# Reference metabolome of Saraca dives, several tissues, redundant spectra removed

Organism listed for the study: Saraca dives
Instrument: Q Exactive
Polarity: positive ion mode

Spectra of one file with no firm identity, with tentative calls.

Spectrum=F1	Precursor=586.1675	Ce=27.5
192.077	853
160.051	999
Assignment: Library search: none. Ranked ion formulas (unconfirmed): C27H28N3O12+, score 0.10.

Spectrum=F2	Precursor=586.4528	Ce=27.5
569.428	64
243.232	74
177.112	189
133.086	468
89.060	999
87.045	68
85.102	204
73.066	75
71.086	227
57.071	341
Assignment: Tentatively CCCCCCCCCCCOCCOCCOCCOCCOCCOCCOCCOCCOCCO or a related isomer (C29H60O10, [M+NH4]+). Likely class: Organooxygen compounds. Estimated probability 0.62.
Fragment ions: 569.428 C29H61O10+ (loss of NH3) | 243.232 C15H31O2+ | 177.112 C8H17O4+ | 133.086 C6H13O3+ | 89.060 C4H9O2+ | 87.045 C4H7O2+ | 85.102 C6H13+ | 73.066 C4H9O+ | 71.086 C5H11+ | 57.071 C4H9+
Possible structures for C29H60O10 [M+NH4]+ (probability): CCCCCCCCCCCOCCOCCOCCOCCOCCOCCOCCOCCOCCO (0.62) | not listed (0.38)

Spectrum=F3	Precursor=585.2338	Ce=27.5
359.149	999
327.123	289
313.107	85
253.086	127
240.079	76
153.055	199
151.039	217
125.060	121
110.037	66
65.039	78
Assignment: C31H37O11+; most likely C31H36O11 as [M+H]+. No structure assigned. Estimated probability 0.80.
Fragment ions: 359.149 C20H23O6+ | 327.123 C19H19O5+ | 313.107 C18H17O5+ | 253.086 C16H13O3+ | 153.055 C8H9O3+ | 151.039 C8H7O3+ | 125.060 C7H9O2+ | 65.039 C5H5+
Possible structures for C31H36O11 [M+H]+ (probability): COc1cc(C(=O)C(CO)Oc2c(OC)cc(C3Oc4c(OC)cc(CCCO)cc4C3CO)cc2OC)ccc1O (in silico) (0.15) | not listed (0.85)

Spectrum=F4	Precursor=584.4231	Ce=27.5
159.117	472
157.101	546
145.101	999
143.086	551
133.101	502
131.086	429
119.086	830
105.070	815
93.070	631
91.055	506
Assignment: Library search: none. No confident formula. Low-mass fragments fit 159.117 C12H15+, 157.101 C12H13+, 145.101 C11H13+, 143.086 C11H11+, 133.101 C10H13+, 131.086 C10H11+, 119.086 C9H11+, 105.070 C8H9+, 93.070 C7H9+, 91.055 C7H7+. Often a marker: 91.055 (benzyl or tropylium); isomers are possible.

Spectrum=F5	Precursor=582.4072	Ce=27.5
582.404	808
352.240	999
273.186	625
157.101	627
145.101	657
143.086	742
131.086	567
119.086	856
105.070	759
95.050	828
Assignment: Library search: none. No confident formula. Low-mass fragments fit 157.101 C12H13+, 145.101 C11H13+, 143.086 C11H11+, 131.086 C10H11+, 119.086 C9H11+, 105.070 C8H9+, 95.050 C6H7O+.

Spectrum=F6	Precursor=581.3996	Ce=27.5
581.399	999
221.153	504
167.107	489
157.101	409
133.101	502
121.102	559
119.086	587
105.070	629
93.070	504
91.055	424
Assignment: C40H53O3+; most likely C40H52O3 as [M+H]+. No structure assigned. Estimated probability 0.76.
Fragment ions: 581.399 precursor | 221.153 C14H21O2+ | 167.107 C10H15O2+ | 157.101 C12H13+ | 133.101 C10H13+ | 121.102 C9H13+ | 119.086 C9H11+ | 105.070 C8H9+ | 93.070 C7H9+ | 91.055 C7H7+

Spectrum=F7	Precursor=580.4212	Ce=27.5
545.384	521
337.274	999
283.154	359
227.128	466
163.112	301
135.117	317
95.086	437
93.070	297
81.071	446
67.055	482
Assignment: Ion formula probably C33H58NO7+.
Fragment ions: 545.384 C33H53O6+ (loss of H2O + NH3) | 337.274 C21H37O3+ | 283.154 C15H23O5+ | 227.128 C12H19O4+ | 163.112 C11H15O+ | 135.117 C10H15+ | 95.086 C7H11+ | 93.070 C7H9+ | 81.071 C6H9+ | 67.055 C5H7+

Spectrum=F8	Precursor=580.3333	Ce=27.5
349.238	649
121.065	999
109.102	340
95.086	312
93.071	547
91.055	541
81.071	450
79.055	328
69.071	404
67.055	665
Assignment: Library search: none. No confident formula. Low-mass fragments fit 121.065 C8H9O+, 109.102 C8H13+, 95.086 C7H11+, 93.071 C7H9+, 91.055 C7H7+. Often a marker: 91.055 (benzyl or tropylium); isomers are possible.
